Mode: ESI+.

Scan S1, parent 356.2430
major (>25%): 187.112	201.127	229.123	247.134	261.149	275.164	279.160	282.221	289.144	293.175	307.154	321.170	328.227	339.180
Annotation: Tentative composition C19H34NO5+. It comes off at 540 s.

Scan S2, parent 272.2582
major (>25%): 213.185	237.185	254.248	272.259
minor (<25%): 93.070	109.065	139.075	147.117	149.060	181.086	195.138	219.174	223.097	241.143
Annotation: Tentative composition C16H34NO2+. It comes off at 541 s.
Annotated peaks: 93.070 C7H9+; 109.065 C7H9O+; 147.117 C11H15+; 213.185 C13H25O2+; 254.248 C16H32NO+; 272.259 C16H34NO2+ (precursor)
Chance of each structure for C16H34NO2 [M]+: 8% Undecanoylcholine, CCCCCCCCCCC(=O)OCC[N+](C)(C)C; 92% not listed

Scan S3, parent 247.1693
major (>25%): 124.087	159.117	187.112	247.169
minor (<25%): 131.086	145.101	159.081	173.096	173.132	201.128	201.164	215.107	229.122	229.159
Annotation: Composition C16H23O2+; not identified further. It comes off at 541 s.
Annotated peaks: 131.086 C10H11+; 145.101 C11H13+; 159.081 C11H11O+; 159.117 C12H15+; 173.096 C12H13O+; 173.132 C13H17+; 187.112 C13H15O+; 201.128 C14H17O+; 201.164 C15H21+; 229.159 C16H21O+; 247.169 C16H23O2+ (precursor)

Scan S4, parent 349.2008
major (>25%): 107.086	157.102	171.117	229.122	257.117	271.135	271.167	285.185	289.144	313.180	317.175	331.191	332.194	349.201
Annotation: C20H29O5+; most likely C20H28O5 as [M+H]+. No structure assigned. It comes off at 542 s.
Annotated peaks: 107.086 C8H11+; 157.102 C12H13+; 171.117 C13H15+; 229.122 C15H17O2+; 289.144 C17H21O4+; 313.180 C20H25O3+; 317.175 C19H25O4+; 349.201 C20H29O5+ (precursor)

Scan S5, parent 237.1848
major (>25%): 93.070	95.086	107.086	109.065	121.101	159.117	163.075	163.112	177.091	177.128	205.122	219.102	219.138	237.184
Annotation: Composition C15H25O2+; not identified further. It comes off at 543 s.
Annotated peaks: 93.070 C7H9+; 95.086 C7H11+; 107.086 C8H11+; 109.065 C7H9O+; 121.101 C9H13+; 159.117 C12H15+; 163.112 C11H15O+; 177.128 C12H17O+; 237.184 C15H25O2+ (precursor)

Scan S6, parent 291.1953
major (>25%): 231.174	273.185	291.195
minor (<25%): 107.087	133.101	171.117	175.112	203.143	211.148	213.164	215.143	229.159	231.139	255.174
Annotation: C18H27O3+; most likely C18H26O3 as [M+H]+. No structure assigned. It comes off at 544 s.

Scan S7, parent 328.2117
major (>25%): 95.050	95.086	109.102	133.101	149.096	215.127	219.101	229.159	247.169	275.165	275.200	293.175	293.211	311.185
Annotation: Tentative composition C17H30NO5+. It comes off at 545 s.
Annotated peaks: 95.050 C6H7O+; 95.086 C7H11+; 109.102 C8H13+; 133.101 C10H13+; 149.096 C10H13O+; 229.159 C16H21O+; 247.169 C16H23O2+; 275.165 C17H23O3+; 293.175 C17H25O4+
Chance of each structure for C17H26O5 [M+NH4]+: 10% CC(=CC(=O)O)C=C(C)CCCCCCC1OC(=O)C1CO; 90% not listed

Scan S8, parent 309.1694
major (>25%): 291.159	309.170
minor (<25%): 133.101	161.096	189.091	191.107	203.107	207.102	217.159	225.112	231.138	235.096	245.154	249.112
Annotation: C17H25O5+; most likely C17H24O5 as [M+H]+. No structure assigned. It comes off at 547 s.

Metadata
Source given for the study: environmental samples
Mass spectrometer: Q Exactive
Preparation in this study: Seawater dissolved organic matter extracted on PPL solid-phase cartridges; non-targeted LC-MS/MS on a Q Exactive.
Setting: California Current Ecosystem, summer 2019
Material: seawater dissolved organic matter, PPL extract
Extract: PPL solid-phase extraction
Project: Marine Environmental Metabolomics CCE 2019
